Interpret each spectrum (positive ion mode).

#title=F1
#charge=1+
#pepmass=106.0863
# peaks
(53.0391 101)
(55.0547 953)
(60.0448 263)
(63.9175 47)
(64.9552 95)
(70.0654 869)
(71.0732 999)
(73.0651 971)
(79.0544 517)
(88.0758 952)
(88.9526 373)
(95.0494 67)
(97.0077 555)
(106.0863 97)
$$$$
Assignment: Likely formula C4H11NO2 ([M+H]+, ion C4H12NO2+). RT = 166 s

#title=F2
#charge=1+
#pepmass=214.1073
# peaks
(67.0547 118) <C5H7+ (loss of C5H9NO4)>
(70.0654 999) <C4H8N+ (loss of C6H8O4)>
(72.0811 410) <C4H10N+ (loss of C6H6O4)>
(86.0966 375) <C5H12N+ (loss of C5H4O4)>
(87.0442 293) <C4H7O2+ (loss of C6H9NO2)>
(95.0493 277) <C6H7O+ (loss of C4H9NO3)>
(116.0705 325) <C5H10NO2+ (loss of C5H6O2)>
(128.0706 838) <C6H10NO2+ (loss of C4H6O2)>
(131.9298 186)
(141.0004 327)
(149.9406 564)
(158.0268 189)
(196.0969 180) <C10H14NO3+ (loss of H2O)>
(214.1073 631) <C10H16NO4+ (precursor)>
$$$$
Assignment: Tentatively 2-[[(2E,4E)-hexa-2,4-dienoyl]amino]-3-hydroxybutanoic acid, CC=CC=CC(=O)NC(C(=O)O)C(C)O or a related isomer (C10H15NO4, [M+H]+). RT = 167 s.
Structure candidates for C10H15NO4 [M+H]+, most likely first: 2-[[(2E,4E)-hexa-2,4-dienoyl]amino]-3-hydroxybutanoic acid, CC=CC=CC(=O)NC(C(=O)O)C(C)O (44%); 2-(hexa-2,4-dienoylamino)-4-hydroxybutanoic acid, CC=CC=CC(=O)NC(CCO)C(=O)O (6%); not listed (50%)

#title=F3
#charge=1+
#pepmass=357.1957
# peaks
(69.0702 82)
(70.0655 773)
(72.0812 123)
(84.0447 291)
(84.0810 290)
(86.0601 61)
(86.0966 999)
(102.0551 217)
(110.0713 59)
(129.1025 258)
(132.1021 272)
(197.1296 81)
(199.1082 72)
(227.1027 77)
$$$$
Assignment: Ranked ion formulas (unconfirmed): C16H29N4O3S+ (86% of fragment height). The first would be C16H28N4O3S as [M+H]+. If C16H29N4O3S+: fragment formulas: 199.1082 C9H15N2O3+, 132.1021 C6H14NO2+, 129.1025 C6H13N2O+, 110.0713 C5H8N3+, 102.0551 C4H8NO2+, 86.0966 C5H12N+, 86.0601 C4H8NO+, 84.0810 C5H10N+, 84.0447 C4H6NO+, 72.0812 C4H10N+, 70.0655 C4H8N+, 69.0702 C5H9+. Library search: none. RT = 168 s

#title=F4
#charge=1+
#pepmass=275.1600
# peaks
(70.0654 263) <C4H8N+>
(72.0811 46) <C4H10N+>
(84.0445 56) <C4H6NO+ (loss of C8H17NO4)>
(84.0808 318) <C5H10N+ (loss of C7H13NO5)>
(86.0967 120) <C5H12N+ (loss of C7H11NO5)>
(110.0714 136)
(113.0597 137) <C6H9O2+ (loss of C6H14N2O3)>
(114.0554 37)
(120.0807 213) <C8H10N+ (loss of C4H13NO5)>
(129.1022 999) <C6H13N2O+ (loss of C6H10O4)>
(130.0863 39)
(131.0815 102) <C5H11N2O2+ (loss of C7H12O3)>
(163.1077 100) <C6H15N2O3+ (loss of C6H8O2)>
(210.9518 99)
$$$$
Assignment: Likely formula C12H22N2O5 ([M+H]+, ion C12H23N2O5+). RT = 182 s

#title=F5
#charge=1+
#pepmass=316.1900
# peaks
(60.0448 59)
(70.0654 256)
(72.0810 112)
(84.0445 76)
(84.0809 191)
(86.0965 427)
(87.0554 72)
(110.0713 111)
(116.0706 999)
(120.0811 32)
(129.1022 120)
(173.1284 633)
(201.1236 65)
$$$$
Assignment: By mass alone: 129.1022 C6H13N2O+, 116.0706 C5H10NO2+, 110.0713 C5H8N3+, 87.0554 C3H7N2O+, 86.0965 C5H12N+, 84.0809 C5H10N+, 84.0445 C4H6NO+, 72.0810 C4H10N+, 70.0654 C4H8N+, 60.0448 C2H6NO+. Often a marker: 86.0965 (leucine or isoleucine immonium), 84.0809 (lysine or pipecolate immonium), 70.0654 (proline immonium); isomers are possible. No confident formula. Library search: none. RT = 185 s

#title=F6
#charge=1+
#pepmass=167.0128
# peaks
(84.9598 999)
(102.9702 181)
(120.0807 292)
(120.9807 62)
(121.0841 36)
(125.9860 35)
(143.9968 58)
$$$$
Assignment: Reads as calcium adduct ion (CaC5H7N2O2+). RT = 185 s

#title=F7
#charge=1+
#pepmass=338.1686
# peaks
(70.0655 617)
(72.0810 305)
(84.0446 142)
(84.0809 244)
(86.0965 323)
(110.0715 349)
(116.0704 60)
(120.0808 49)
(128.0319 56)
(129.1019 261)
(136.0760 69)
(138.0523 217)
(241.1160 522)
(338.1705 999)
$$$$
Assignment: By mass alone: 136.0760 C8H10NO+, 120.0808 C8H10N+, 116.0704 C5H10NO2+, 110.0715 C5H8N3+, 86.0965 C5H12N+, 84.0809 C5H10N+, 84.0446 C4H6NO+, 72.0810 C4H10N+, 70.0655 C4H8N+. Often a marker: 110.0715 (histidine immonium), 86.0965 (leucine or isoleucine immonium), 84.0809 (lysine or pipecolate immonium); isomers are possible. No confident formula. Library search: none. RT = 186 s

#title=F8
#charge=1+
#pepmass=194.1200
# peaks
(58.0656 192) <C3H8N+ (loss of C8H8O2)>
(107.0490 28) <C7H7O+ (loss of C4H9NO)>
(111.9683 27)
(135.0440 568) <C8H7O2+ (loss of C3H9N)>
(136.0474 26)
(148.0757 18)
(194.1175 999) <C11H16NO2+ (precursor)>
$$$$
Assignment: Likely formula C11H15NO2 ([M+H]+, ion C11H16NO2+). RT = 188 s.
Structure candidates for C11H15NO2 [M+H]+, most likely first: Butyl 4-aminobenzoate, CCCCOC(=O)c1ccc(N)cc1 (26%); pentyl pyridine-4-carboxylate, CCCCCOC(=O)c1ccncc1 (4%); not listed (70%)

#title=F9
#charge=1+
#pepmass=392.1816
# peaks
(70.0654 999) <C4H8N+>
(116.0705 55) <C5H10NO2+>
(120.0807 286) <C8H10N+>
(128.0705 65) <C6H10NO2+>
(131.0814 65) <C5H11N2O2+>
(148.0603 54) <C5H10NO4+>
(217.1336 140) <C13H17N2O+ (loss of C6H9NO5)>
(245.1122 748) <C10H17N2O5+ (loss of C9H9NO)>
(246.1148 38)
(392.1813 106) <C19H26N3O6+ (precursor)>
$$$$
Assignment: Likely formula C19H25N3O6 ([M+H]+, ion C19H26N3O6+). RT = 190 s.
Structure candidates for C19H25N3O6 [M+H]+, most likely first: Pro-Phe-Glu, O=C(O)CCC(NC(=O)C(Cc1ccccc1)NC(=O)C1CCCN1)C(=O)O (9%); Pro-Glu-Phe, O=C(O)CCC(NC(=O)C1CCCN1)C(=O)NC(Cc1ccccc1)C(=O)O (9%); COC(=O)C(CC(=O)O)NC(=O)C1CCCN1C(=O)C(N)Cc1ccccc1 (in silico) (3%); not listed (79%)

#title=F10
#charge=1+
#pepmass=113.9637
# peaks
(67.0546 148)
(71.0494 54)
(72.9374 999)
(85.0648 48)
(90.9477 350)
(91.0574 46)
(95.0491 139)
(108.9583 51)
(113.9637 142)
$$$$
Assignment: Reads as iron adduct ion (FeC2H4NO+). RT = 190 s

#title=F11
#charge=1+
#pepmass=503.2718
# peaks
(68.0498 96) <C4H6N+>
(70.0654 545) <C4H8N+>
(72.0811 74) <C4H10N+>
(85.0761 175) <C4H9N2+>
(86.0602 137) <C4H8NO+>
(86.0964 108) <C5H12N+>
(114.0550 241) <C5H8NO2+>
(116.0706 686) <C5H10NO2+>
(128.0706 999) <C6H10NO2+>
(129.1022 120) <C6H13N2O+>
(131.0815 480) <C5H11N2O2+>
(149.0922 83) <C5H13N2O3+>
(243.1339 763) <C11H19N2O4+>
(503.2721 85) <C22H39N4O9+ (precursor)>
$$$$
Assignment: [M+H]+ of C22H38N4O9; best candidate, uncertain: CC(=CC(=O)N(O)CCCC(N)C(=O)OCCC(C)=CC(=O)N(O)CCCC(N)C(=O)O)CCO. RT = 194 s.
Structure candidates for C22H38N4O9 [M+H]+, most likely first: CC(=CC(=O)N(O)CCCC(N)C(=O)OCCC(C)=CC(=O)N(O)CCCC(N)C(=O)O)CCO (52%); CC(=CC(=O)N(O)CCCC(N)C(=O)NC(CCCN(O)C(=O)C=C(C)CCO)C(=O)O)CCO (in silico) (3%); not listed (45%)

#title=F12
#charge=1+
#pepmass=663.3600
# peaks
(70.0653 570) <C4H8N+>
(84.0810 300) <C5H10N+>
(86.0963 96) <C5H12N+>
(110.0712 309) <C5H8N3+>
(129.1021 213) <C6H13N2O+>
(151.0852 213)
(152.0567 85) <C5H6N5O+>
(178.0591 507) <C6H9N3NaO2+>
(282.1779 561)
(373.2326 683)
(401.2267 286)
(419.2362 610)
(516.2881 297)
(663.3594 999) <C32H48N8NaO6+ (precursor)>
$$$$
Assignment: Tentatively CCC(C)C(NC(=O)C(N)CCCCN)C(=O)NC(Cc1cnc[nH]1)C(=O)N1CCCC1C(=O)NC(Cc1ccccc1)C(=O)O or a related isomer (C32H48N8O6, [M+Na]+). Likely class: Polypeptides. This ion alone may not settle the call. RT = 197 s

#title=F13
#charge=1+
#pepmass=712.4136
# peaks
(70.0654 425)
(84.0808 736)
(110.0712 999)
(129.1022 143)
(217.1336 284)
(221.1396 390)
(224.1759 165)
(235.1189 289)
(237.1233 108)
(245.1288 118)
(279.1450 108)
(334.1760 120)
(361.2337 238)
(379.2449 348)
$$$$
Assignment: By mass alone: 129.1022 C6H13N2O+, 110.0712 C5H8N3+, 84.0808 C5H10N+, 70.0654 C4H8N+. Often a marker: 110.0712 (histidine immonium), 84.0808 (lysine or pipecolate immonium), 70.0654 (proline immonium); isomers are possible. No confident formula. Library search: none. RT = 197 s

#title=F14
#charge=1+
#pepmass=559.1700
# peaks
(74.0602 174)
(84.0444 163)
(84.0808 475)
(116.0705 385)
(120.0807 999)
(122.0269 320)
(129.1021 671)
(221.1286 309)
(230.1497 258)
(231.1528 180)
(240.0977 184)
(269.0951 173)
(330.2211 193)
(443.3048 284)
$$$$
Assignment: By mass alone: 129.1021 C6H13N2O+, 120.0807 C8H10N+, 116.0705 C5H10NO2+, 84.0808 C5H10N+, 84.0444 C4H6NO+, 74.0602 C3H8NO+. Often a marker: 120.0807 (phenylalanine immonium), 84.0808 (lysine or pipecolate immonium), 84.0444 (glutamate or glutamine fragment); isomers are possible. No confident formula. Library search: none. RT = 200 s

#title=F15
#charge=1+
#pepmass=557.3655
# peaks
(72.0810 151) <C4H10N+>
(84.0808 791) <C5H10N+>
(86.0964 251) <C5H12N+>
(116.0705 406) <C5H10NO2+>
(120.0807 290) <C8H10N+>
(129.1021 999) <C6H13N2O+>
(185.1647 227) <C10H21N2O+>
(230.1498 692) <C10H20N3O3+>
(256.1652 232) <C12H22N3O3+>
(311.2071 202)
(329.2179 456) <C15H29N4O4+>
(341.2547 151) <C17H33N4O3+>
(369.2494 300) <C18H33N4O4+ (loss of C8H16N2O3)>
(442.3020 594) <C21H40N5O5+ (loss of C5H9NO2)>
$$$$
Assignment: Tentatively CCC(C)C(NC(=O)C(NC(=O)C(CCCCN)NC(=O)C(N)C(C)O)C(C)C)C(=O)N1CCCC1C(=O)O or a related isomer (C26H48N6O7, [M+H]+). RT = 201 s.
Structure candidates for C26H48N6O7 [M+H]+, most likely first: CCC(C)C(NC(=O)C(NC(=O)C(CCCCN)NC(=O)C(N)C(C)O)C(C)C)C(=O)N1CCCC1C(=O)O (14%); not listed (86%)

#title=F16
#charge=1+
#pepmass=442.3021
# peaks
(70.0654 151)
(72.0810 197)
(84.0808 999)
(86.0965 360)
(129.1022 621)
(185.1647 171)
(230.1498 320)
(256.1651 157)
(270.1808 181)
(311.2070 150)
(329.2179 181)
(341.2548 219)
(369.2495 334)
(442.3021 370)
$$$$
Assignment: Ranked ion formulas (unconfirmed): C21H40N5O5+ (100% of fragment height). The first would be C21H39N5O5 as [M+H]+. If C21H40N5O5+: fragment formulas: 369.2495 C18H33N4O4+, 341.2548 C17H33N4O3+, 329.2179 C15H29N4O4+, 311.2070 C15H27N4O3+, 270.1808 C13H24N3O3+, 256.1651 C12H22N3O3+, 230.1498 C10H20N3O3+, 185.1647 C10H21N2O+, 129.1022 C6H13N2O+, 86.0965 C5H12N+, 84.0808 C5H10N+, 72.0810 C4H10N+, 70.0654 C4H8N+. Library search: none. RT = 201 s

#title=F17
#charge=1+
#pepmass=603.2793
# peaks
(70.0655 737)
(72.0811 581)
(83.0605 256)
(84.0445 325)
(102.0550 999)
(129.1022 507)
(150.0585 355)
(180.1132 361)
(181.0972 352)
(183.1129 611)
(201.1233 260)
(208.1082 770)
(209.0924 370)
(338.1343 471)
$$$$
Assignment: By mass alone: 129.1022 C6H13N2O+, 102.0550 C4H8NO2+, 84.0445 C4H6NO+, 83.0605 C4H7N2+, 72.0811 C4H10N+, 70.0655 C4H8N+. Often a marker: 84.0445 (glutamate or glutamine fragment), 70.0655 (proline immonium); isomers are possible. Ranked ion formulas (unconfirmed): C25H43N6O9S+ (100% of fragment height). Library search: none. RT = 208 s

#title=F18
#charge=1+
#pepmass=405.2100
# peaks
(70.0655 238) <C4H8N+>
(72.0811 90) <C4H10N+>
(84.0445 59) <C4H6NO+>
(84.0809 73) <C5H10N+>
(86.0965 102) <C5H12N+>
(110.0714 43) <C5H8N3+>
(120.0808 59) <C8H10N+>
(129.1023 100) <C6H13N2O+>
(136.0758 31) <C8H10NO+>
(195.0741 207) <C7H12N2NaO3+>
(262.1525 170) <C12H21N3NaO2+ (loss of C6H9NO3)>
(290.1472 42) <C13H21N3NaO3+ (loss of C5H9NO2)>
(308.1577 387) <C13H23N3NaO4+ (loss of C5H7NO)>
(405.2111 999) <C18H30N4NaO5+ (precursor)>
$$$$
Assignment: Likely formula C18H30N4O5 ([M+Na]+, ion C18H30N4NaO5+). This ion alone may not settle the call. RT = 217 s

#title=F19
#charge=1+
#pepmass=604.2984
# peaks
(70.0654 999) <C4H8N+>
(72.0811 421) <C4H10N+>
(116.0706 218) <C5H10NO2+>
(136.0757 409) <C8H10NO+>
(169.1336 429) <C9H17N2O+>
(183.1492 72) <C10H19N2O+>
(197.1284 272) <C10H17N2O2+>
(227.1027 320) <C10H15N2O4+>
(229.1182 50) <C10H17N2O4+>
(233.1285 280) <C13H17N2O2+>
(261.1230 262) <C14H17N2O3+>
(326.1709 163) <C15H24N3O5+>
(360.1918 79) <C19H26N3O4+>
(489.2342 112) <C24H33N4O7+ (loss of C5H9NO2)>
$$$$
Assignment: Likely beta-casochemotide-1, CC(C)C(NC(=O)C1CCCN1C(=O)C(N)Cc1ccc(O)cc1)C(=O)NC(CCC(=O)O)C(=O)N1CCCC1C(=O)O or a close isomer (C29H41N5O9, [M+H]+). RT = 222 s.
Structure candidates for C29H41N5O9 [M+H]+, most likely first: beta-casochemotide-1, CC(C)C(NC(=O)C1CCCN1C(=O)C(N)Cc1ccc(O)cc1)C(=O)NC(CCC(=O)O)C(=O)N1CCCC1C(=O)O (77%); not listed (23%)

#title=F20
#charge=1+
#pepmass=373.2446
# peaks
(83.0604 181) <C4H7N2+>
(84.0444 189) <C4H6NO+>
(86.0965 999) <C5H12N+>
(101.0709 100) <C4H9N2O+>
(129.0657 122) <C5H9N2O2+>
(132.1018 680) <C6H14NO2+>
(141.0658 83) <C6H9N2O2+>
(196.1443 675) <C10H18N3O+ (loss of C7H15NO4)>
(197.1284 501) <C10H17N2O2+ (loss of C7H16N2O3)>
(214.1549 258) <C10H20N3O2+ (loss of C7H13NO3)>
(224.1393 243) <C11H18N3O2+ (loss of C6H15NO3)>
(225.1232 76) <C11H17N2O3+ (loss of C6H16N2O2)>
(242.1496 124) <C11H20N3O3+ (loss of C6H13NO2)>
(355.2339 264) <C17H31N4O4+ (loss of H2O)>
$$$$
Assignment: Tentatively Gln-Leu-Ile, CCC(C)C(NC(=O)C(CC(C)C)NC(=O)C(N)CCC(N)=O)C(=O)O or a related isomer (C17H32N4O5, [M+H]+). Likely class: Carboxylic acids and derivatives. RT = 232 s.
Structure candidates for C17H32N4O5 [M+H]+, most likely first: Gln-Ile-Leu, CCC(C)C(NC(=O)C(N)CCC(N)=O)C(=O)NC(CC(C)C)C(=O)O (13%); Gln-Leu-Leu, CC(C)CC(NC(=O)C(CC(C)C)NC(=O)C(N)CCC(N)=O)C(=O)O (12%); Gln-Leu-Ile, CCC(C)C(NC(=O)C(CC(C)C)NC(=O)C(N)CCC(N)=O)C(=O)O (8%); Gln-Ile-Ile, CCC(C)C(NC(=O)C(NC(=O)C(N)CCC(N)=O)C(C)CC)C(=O)O (6%); not listed (61%)

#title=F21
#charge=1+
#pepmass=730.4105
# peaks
(56.0499 90) <C3H6N+>
(70.0654 478) <C4H8N+>
(72.0811 216) <C4H10N+>
(74.0604 90) <C3H8NO+>
(84.0445 762) <C4H6NO+>
(84.0809 398) <C5H10N+>
(86.0965 999) <C5H12N+>
(101.0710 279) <C4H9N2O+>
(102.0550 247) <C4H8NO2+>
(110.0713 147) <C5H8N3+>
(120.0808 237) <C8H10N+>
(129.0657 129) <C5H9N2O2+>
(129.1022 441) <C6H13N2O+>
(730.4102 95) <C34H57N7NaO9+ (precursor)>
$$$$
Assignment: Likely formula C34H57N7O9 ([M+Na]+, ion C34H57N7NaO9+). A better scan would help confirm this. RT = 239 s.
Structure candidates for C34H57N7O9 [M+Na]+, most likely first: CC(C)C(NC(=O)C(NC(=O)C1CCCN1C(=O)C(N)C(C)O)C(C)C)C(=O)NC(C(=O)N1CCCC1C(=O)N1CCCC1C(=O)O)C(C)C (26%); not listed (74%)

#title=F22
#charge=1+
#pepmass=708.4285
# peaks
(70.0654 922) <C4H8N+>
(72.0810 752) <C4H10N+>
(116.0705 176) <C5H10NO2+>
(169.1335 344) <C9H17N2O+>
(171.1127 180) <C8H15N2O2+>
(197.1284 470) <C10H17N2O2+>
(199.1076 265) <C9H15N2O3+>
(199.1440 87) <C10H19N2O2+>
(213.1233 999) <C10H17N2O3+>
(280.1651 118) <C14H22N3O3+>
(296.1963 205) <C15H26N3O3+>
(298.1756 486) <C14H24N3O4+>
(397.2444 342)
(496.3128 231) <C24H42N5O6+>
$$$$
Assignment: Tentatively CC(C)C(NC(=O)C(NC(=O)C1CCCN1C(=O)C(N)C(C)O)C(C)C)C(=O)NC(C(=O)N1CCCC1C(=O)N1CCCC1C(=O)O)C(C)C or a related isomer (C34H57N7O9, [M+H]+). RT = 240 s.
Structure candidates for C34H57N7O9 [M+H]+, most likely first: CC(C)C(NC(=O)C(NC(=O)C1CCCN1C(=O)C(N)C(C)O)C(C)C)C(=O)NC(C(=O)N1CCCC1C(=O)N1CCCC1C(=O)O)C(C)C (54%); not listed (46%)

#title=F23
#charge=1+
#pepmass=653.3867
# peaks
(70.0654 916) <C4H8N+>
(72.0810 115) <C4H10N+>
(86.0965 101) <C5H12N+>
(169.1335 435) <C9H17N2O+>
(185.1647 159) <C10H21N2O+>
(197.1283 224) <C10H17N2O2+>
(213.1597 190) <C11H21N2O2+>
(245.1130 999) <C10H17N2O5+>
(246.1164 52)
(310.2118 153) <C16H28N3O3+>
(381.2856 40)
(409.2810 51)
(441.2342 61) <C20H33N4O7+>
$$$$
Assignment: Tentatively CC(C)CC(NC(=O)C(N)C(C)C)C(=O)N1CCCC1C(=O)NC(C(=O)N1CCCC1C(=O)NC(CCC(=O)O)C(=O)O)C(C)C or a related isomer (C31H52N6O9, [M+H]+). RT = 241 s.
Structure candidates for C31H52N6O9 [M+H]+, most likely first: CC(C)CC(NC(=O)C(N)C(C)C)C(=O)N1CCCC1C(=O)NC(C(=O)N1CCCC1C(=O)NC(CCC(=O)O)C(=O)O)C(C)C (54%); CC(C)CC(N)C(=O)NC(C(=O)N1CCCC1C(=O)NC(C(=O)N1CCCC1C(=O)NC(CCC(=O)O)C(=O)O)C(C)C)C(C)C (in silico) (3%); not listed (43%)

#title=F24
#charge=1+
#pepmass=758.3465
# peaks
(70.0654 999) <C4H8N+>
(84.0444 135) <C4H6NO+>
(101.0709 164) <C4H9N2O+>
(125.0709 234) <C6H9N2O+>
(130.0651 170) <C9H8N+>
(132.0807 117) <C9H10N+>
(159.0917 931) <C10H11N2+>
(170.0599 115) <C11H8NO+>
(184.1079 167) <C8H14N3O2+>
(195.0764 158) <C9H11N2O3+>
(228.1342 165) <C10H18N3O3+>
(256.1443 118) <C15H18N3O+>
(294.1231 229) <C17H16N3O2+>
(398.1823 117)
$$$$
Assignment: Likely formula C34H47N9O11 ([M+H]+, ion C34H48N9O11+). RT = 245 s

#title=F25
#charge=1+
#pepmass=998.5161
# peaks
(70.0654 999) <C4H8N+>
(72.0810 70) <C4H10N+>
(84.0444 57) <C4H6NO+>
(86.0965 222) <C5H12N+>
(101.0709 80) <C4H9N2O+>
(115.0865 400) <C5H11N2O+>
(143.1179 42) <C7H15N2O+>
(198.1236 157) <C9H16N3O2+>
(209.0920 44) <C10H13N2O3+>
(226.1186 710) <C10H16N3O3+>
(229.1180 43) <C10H17N2O4+>
(258.1082 70) <C10H16N3O5+>
(355.1611 342)
(454.2293 77)
$$$$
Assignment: Ion formula probably C43H72N11O16+. RT = 246 s

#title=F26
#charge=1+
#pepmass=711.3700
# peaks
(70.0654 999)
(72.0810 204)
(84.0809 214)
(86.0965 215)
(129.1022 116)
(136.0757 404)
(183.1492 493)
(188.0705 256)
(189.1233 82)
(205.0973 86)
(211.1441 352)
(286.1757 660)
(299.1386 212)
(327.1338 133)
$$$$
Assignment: By mass alone: 136.0757 C8H10NO+, 129.1022 C6H13N2O+, 86.0965 C5H12N+, 84.0809 C5H10N+, 72.0810 C4H10N+, 70.0654 C4H8N+. Often a marker: 136.0757 (tyrosine immonium), 86.0965 (leucine or isoleucine immonium), 84.0809 (lysine or pipecolate immonium); isomers are possible. No confident formula. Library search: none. RT = 257 s

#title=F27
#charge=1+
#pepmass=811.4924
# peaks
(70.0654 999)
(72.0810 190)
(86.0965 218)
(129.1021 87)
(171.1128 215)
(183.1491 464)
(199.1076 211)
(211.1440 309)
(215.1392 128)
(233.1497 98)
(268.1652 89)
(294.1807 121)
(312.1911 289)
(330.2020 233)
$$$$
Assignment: By mass alone: 171.1128 C8H15N2O2+, 129.1021 C6H13N2O+, 86.0965 C5H12N+, 72.0810 C4H10N+, 70.0654 C4H8N+. Often a marker: 86.0965 (leucine or isoleucine immonium), 70.0654 (proline immonium); isomers are possible. No confident formula. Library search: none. RT = 261 s

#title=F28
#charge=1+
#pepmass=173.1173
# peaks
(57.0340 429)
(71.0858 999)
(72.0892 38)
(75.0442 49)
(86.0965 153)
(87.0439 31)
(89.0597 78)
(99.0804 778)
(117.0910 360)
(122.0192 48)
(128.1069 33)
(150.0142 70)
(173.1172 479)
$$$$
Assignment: By mass alone: 117.0910 C6H13O2+, 99.0804 C6H11O+, 89.0597 C4H9O2+, 71.0858 C5H11+, 57.0340 C3H5O+. No confident formula. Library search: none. RT = 267 s

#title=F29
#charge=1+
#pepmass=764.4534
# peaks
(70.0654 999) <C4H8N+>
(72.0810 132) <C4H10N+>
(84.0445 230) <C4H6NO+>
(84.0808 141) <C5H10N+>
(86.0965 440) <C5H12N+>
(101.0709 152) <C4H9N2O+>
(120.0807 674) <C8H10N+>
(121.0843 74)
(129.1022 143) <C6H13N2O+>
(169.1335 190) <C9H17N2O+>
(183.1491 267) <C10H19N2O+>
(197.1281 82) <C10H17N2O2+>
(211.1441 322) <C11H19N2O2+>
(245.1129 532) <C10H17N2O5+>
$$$$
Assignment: Likely formula C37H61N7O10 ([M+H]+, ion C37H62N7O10+). RT = 267 s

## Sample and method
Source given for the study: food fermentation metagenome
MS platform: Q Exactive
Preparation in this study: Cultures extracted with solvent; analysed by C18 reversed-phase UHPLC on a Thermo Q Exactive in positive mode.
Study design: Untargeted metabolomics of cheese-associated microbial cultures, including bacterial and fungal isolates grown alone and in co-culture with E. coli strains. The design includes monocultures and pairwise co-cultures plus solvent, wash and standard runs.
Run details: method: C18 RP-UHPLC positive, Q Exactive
Project: cheese cultures - Jan 2018
